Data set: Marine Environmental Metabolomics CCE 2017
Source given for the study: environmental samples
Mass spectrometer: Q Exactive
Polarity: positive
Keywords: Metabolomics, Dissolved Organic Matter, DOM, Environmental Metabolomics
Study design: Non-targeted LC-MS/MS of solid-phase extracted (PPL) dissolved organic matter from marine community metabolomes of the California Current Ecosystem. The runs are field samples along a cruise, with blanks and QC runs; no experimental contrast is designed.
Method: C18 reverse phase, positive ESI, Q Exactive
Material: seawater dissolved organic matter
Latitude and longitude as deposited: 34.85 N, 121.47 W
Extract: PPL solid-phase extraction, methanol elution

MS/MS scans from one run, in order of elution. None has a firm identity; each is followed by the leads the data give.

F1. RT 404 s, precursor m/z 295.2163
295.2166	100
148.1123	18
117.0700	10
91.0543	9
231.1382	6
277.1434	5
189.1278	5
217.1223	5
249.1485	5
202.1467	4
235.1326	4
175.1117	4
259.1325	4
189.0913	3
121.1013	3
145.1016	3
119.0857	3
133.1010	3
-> Possibly a dimer of the ion at 148.1123. Low-mass fragments fit 148.1123 C10H14N+, 133.1010 C10H13+, 121.1013 C9H13+, 119.0857 C9H11+, 117.0700 C9H9+, 91.0543 C7H7+. Often a marker: 91.0543 (benzyl or tropylium); isomers are possible.

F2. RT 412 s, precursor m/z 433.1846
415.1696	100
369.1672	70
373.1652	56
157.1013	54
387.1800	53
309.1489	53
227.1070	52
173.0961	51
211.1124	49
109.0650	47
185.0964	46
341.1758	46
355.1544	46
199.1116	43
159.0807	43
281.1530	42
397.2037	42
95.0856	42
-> Low-mass fragments fit 109.0650 C7H9O+, 95.0856 C7H11+.

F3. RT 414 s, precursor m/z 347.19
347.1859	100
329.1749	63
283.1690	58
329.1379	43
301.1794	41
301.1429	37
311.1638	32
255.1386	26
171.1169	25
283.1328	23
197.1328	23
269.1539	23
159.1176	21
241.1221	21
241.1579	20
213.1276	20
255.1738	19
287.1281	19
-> Low-mass fragments fit 159.1176 C12H15+.

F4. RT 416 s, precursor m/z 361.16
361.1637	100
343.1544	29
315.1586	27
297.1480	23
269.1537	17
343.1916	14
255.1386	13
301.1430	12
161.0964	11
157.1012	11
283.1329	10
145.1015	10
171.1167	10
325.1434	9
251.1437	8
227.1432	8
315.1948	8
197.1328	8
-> Unknown.

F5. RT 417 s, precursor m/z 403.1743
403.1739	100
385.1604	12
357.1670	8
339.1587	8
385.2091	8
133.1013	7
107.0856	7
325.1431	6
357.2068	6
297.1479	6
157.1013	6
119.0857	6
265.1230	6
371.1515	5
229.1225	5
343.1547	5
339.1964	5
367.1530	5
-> Low-mass fragments fit 133.1013 C10H13+, 119.0857 C9H11+, 107.0856 C8H11+.

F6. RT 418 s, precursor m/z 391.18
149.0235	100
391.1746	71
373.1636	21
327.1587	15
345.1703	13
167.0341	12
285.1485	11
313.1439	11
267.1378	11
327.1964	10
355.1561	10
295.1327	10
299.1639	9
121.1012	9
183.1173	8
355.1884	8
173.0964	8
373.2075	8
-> Likely calcium adduct ion: CaC17H34NO4Cl+.

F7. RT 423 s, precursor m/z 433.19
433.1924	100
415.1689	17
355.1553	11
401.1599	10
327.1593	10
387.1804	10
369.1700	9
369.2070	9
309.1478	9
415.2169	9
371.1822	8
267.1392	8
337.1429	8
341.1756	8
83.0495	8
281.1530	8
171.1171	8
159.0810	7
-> Low-mass fragments fit 83.0495 C5H7O+.

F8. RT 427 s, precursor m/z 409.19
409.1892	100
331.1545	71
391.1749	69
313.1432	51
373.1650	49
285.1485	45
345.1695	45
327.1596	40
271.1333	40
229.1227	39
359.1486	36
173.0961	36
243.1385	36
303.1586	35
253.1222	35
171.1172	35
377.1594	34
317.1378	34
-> Likely calcium adduct ion: CaC17H36NO5Cl+.

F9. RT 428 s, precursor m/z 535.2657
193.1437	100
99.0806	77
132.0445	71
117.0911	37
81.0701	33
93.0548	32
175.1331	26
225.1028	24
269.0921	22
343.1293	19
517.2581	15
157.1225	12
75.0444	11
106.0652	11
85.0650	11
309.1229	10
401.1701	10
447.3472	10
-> Low-mass fragments fit 157.1225 C9H17O2+, 117.0911 C6H13O2+, 106.0652 C7H8N+, 99.0806 C6H11O+, 93.0548 C3H9O3+, 85.0650 C5H9O+, 81.0701 C6H9+, 75.0444 C3H7O2+.

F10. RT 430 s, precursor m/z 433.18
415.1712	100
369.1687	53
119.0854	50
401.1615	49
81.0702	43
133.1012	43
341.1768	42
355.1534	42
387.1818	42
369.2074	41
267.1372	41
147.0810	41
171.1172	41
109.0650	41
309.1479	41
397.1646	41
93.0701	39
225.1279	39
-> Low-mass fragments fit 133.1012 C10H13+, 119.0854 C9H11+, 109.0650 C7H9O+, 93.0701 C7H9+, 81.0702 C6H9+.

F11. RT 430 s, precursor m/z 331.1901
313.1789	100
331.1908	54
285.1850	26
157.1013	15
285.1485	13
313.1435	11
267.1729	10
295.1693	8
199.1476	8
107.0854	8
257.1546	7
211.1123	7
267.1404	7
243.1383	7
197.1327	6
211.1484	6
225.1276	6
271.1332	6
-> Low-mass fragments fit 107.0854 C8H11+.

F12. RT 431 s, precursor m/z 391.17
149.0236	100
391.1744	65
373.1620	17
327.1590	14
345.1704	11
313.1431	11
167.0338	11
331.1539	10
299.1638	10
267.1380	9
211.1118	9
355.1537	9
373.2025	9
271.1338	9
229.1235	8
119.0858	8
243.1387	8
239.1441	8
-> Likely calcium adduct ion: CaC16H33NO5S+.

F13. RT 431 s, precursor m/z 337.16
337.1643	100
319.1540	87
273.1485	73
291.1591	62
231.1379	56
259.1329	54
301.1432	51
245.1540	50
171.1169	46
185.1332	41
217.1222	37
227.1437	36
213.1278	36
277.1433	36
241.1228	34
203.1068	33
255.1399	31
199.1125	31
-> Likely calcium adduct ion: CaC13H31NO4S+.

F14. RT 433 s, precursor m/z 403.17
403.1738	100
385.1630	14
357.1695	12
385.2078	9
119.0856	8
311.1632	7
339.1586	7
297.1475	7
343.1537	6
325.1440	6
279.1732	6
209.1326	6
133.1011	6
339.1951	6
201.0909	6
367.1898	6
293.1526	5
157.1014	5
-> Low-mass fragments fit 133.1011 C10H13+, 119.0856 C9H11+.

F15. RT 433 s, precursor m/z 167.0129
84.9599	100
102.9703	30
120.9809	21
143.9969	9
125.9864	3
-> Reads as inorganic or metal-containing ion.

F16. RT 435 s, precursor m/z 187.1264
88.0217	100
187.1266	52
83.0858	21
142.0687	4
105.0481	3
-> Low-mass fragments fit 83.0858 C6H11+.

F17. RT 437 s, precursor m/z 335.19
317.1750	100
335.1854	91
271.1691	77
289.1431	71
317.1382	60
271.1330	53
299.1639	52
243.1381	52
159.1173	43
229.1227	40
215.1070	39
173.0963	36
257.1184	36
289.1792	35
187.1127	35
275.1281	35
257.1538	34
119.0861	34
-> Likely calcium adduct ion: CaC18H31O3+.

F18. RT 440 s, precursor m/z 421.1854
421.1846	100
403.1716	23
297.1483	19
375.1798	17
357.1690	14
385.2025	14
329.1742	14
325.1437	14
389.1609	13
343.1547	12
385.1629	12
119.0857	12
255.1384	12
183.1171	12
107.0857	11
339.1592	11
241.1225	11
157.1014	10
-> Low-mass fragments fit 119.0857 C9H11+, 107.0857 C8H11+.

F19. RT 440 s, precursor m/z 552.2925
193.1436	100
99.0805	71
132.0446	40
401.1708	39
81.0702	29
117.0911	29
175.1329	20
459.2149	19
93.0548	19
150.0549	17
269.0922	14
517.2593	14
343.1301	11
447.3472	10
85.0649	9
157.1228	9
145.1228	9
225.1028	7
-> Low-mass fragments fit 157.1228 C9H17O2+, 145.1228 C8H17O2+, 117.0911 C6H13O2+, 99.0805 C6H11O+, 93.0548 C3H9O3+, 85.0649 C5H9O+, 81.0702 C6H9+.

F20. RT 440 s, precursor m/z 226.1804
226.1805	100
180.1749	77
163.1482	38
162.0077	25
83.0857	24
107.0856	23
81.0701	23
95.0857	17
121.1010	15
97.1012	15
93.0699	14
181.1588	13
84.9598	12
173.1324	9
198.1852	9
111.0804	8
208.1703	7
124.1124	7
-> Low-mass fragments fit 163.1482 C12H19+, 124.1124 C8H14N+, 121.1010 C9H13+, 111.0804 C7H11O+, 107.0856 C8H11+, 97.1012 C7H13+, 95.0857 C7H11+, 93.0699 C7H9+, 83.0857 C6H11+, 81.0701 C6H9+.

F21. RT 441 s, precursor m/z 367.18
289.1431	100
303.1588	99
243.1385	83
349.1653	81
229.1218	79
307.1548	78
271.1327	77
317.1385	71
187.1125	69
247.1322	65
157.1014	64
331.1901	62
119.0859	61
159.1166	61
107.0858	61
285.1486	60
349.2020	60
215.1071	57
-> Likely calcium adduct ion: CaC18H31O5+.

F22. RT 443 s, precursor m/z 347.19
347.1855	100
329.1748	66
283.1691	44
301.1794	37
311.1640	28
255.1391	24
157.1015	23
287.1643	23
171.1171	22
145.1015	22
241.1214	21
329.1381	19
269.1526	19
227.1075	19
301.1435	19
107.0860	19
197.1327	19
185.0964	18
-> Low-mass fragments fit 107.0860 C8H11+.

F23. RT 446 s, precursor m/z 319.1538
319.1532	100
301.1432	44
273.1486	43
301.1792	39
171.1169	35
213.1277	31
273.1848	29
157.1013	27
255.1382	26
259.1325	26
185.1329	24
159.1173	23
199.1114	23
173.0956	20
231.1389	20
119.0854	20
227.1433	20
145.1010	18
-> Low-mass fragments fit 159.1173 C12H15+, 119.0854 C9H11+.

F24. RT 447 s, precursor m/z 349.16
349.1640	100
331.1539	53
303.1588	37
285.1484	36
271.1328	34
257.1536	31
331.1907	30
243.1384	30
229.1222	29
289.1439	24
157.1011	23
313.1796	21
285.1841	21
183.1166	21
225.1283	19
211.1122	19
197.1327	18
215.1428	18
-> Likely calcium adduct ion: CaC14H31NO4S+.

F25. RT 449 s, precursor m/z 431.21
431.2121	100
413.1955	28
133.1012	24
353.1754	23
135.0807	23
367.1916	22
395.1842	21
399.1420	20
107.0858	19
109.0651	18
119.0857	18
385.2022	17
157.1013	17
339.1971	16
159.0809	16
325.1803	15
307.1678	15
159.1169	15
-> Low-mass fragments fit 159.1169 C12H15+, 135.0807 C9H11O+, 133.1012 C10H13+, 119.0857 C9H11+, 109.0651 C7H9O+, 107.0858 C8H11+.
